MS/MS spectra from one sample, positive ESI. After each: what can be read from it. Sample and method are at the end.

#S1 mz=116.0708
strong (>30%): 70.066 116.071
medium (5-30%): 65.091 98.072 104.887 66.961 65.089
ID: Ion C5H10NO2+, likely [M+H]+ of C5H9NO2; structure open. Likely class: Carboxylic acids and derivatives. Elutes at 745 s. Energy setting: 35.
Structure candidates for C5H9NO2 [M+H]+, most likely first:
  Proline, O=C(O)C1CCCN1 (0.26)
  other (0.74)
Annotated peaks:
  70.066 C4H8N+ (loss of CH2O2)
  116.071 precursor

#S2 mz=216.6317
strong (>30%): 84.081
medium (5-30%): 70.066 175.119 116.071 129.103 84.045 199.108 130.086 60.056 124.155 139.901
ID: Unassigned. Elutes at 744 s. Energy setting: 35.

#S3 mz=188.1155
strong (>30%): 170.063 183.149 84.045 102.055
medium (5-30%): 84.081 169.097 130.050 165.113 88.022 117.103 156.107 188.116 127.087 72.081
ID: Small ions: 130.050 C5H8NO3+, 127.087 C6H11N2O+, 117.103 C5H13N2O+, 84.081 C5H10N+, 72.081 C4H10N+. Elutes at 746 s. Energy setting: 35.

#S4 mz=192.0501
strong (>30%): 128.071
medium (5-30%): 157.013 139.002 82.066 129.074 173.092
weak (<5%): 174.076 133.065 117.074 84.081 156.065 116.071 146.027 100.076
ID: Tentative composition C6H10NO6+. Elutes at 740 s. Energy setting: 35.

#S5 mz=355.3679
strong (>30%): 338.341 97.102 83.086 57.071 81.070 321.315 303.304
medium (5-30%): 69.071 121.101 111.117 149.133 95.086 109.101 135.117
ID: A weak lead: FA 22:1 amide, C22H43NO, [M+NH4]+. Elutes at 744 s. Energy setting: 35.
Annotated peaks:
  57.071 C4H9+
  69.071 C5H9+
  81.070 C6H9+
  83.086 C6H11+
  95.086 C7H11+
  97.102 C7H13+
  109.101 C8H13+
  111.117 C8H15+
  121.101 C9H13+
  135.117 C10H15+
  149.133 C11H17+
  338.341 C22H44NO+ (loss of NH3)

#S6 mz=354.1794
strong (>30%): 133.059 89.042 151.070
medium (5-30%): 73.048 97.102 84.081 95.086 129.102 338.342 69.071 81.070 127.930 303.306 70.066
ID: Small ions: 129.102 C6H13N2O+, 97.102 C7H13+, 95.086 C7H11+, 84.081 C5H10N+, 81.070 C6H9+. Elutes at 743 s. Energy setting: 35.

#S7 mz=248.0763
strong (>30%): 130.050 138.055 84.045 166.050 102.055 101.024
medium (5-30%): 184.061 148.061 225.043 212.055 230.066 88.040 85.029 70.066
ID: Tentatively N(2)-Succinylglutamate, O=C(O)CCC(=O)NC(CCC(=O)O)C(=O)O (C9H13NO7, [M+H]+). Likely class: Carboxylic acids and derivatives. Elutes at 744 s. Energy setting: 35.
Structure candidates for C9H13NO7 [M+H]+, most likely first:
  N(2)-Succinylglutamate, O=C(O)CCC(=O)NC(CCC(=O)O)C(=O)O (0.63)
  other (0.37)
Annotated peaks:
  70.066 C4H8N+
  84.045 C4H6NO+
  85.029 C4H5O2+
  88.040 C3H6NO2+
  101.024 C4H5O3+
  102.055 C4H8NO2+
  130.050 C5H8NO3+
  138.055 C7H8NO2+
  148.061 C5H10NO4+
  166.050 C8H8NO3+ (loss of CH6O4)
  184.061 C8H10NO4+ (loss of CH2O2 + H2O)
  230.066 C9H12NO6+ (loss of H2O)

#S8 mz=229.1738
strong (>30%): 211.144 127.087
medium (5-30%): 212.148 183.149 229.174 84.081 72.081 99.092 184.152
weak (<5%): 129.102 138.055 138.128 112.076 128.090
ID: Ion C11H22N3O2+, likely [M+H]+ of C11H21N3O2; structure open. What was isolated is the M+1 isotope of that ion. Elutes at 740 s. Energy setting: 35.

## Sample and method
Organism: Bacteroides thetaiotaomicron
MS platform: Thermo Q-Exactive HF
Strain: ATCC 29148
Method: HILIC-HRMS
Material: microbial cells
Treatment: 13C-labelled inulin tracer
Time: 24 h
This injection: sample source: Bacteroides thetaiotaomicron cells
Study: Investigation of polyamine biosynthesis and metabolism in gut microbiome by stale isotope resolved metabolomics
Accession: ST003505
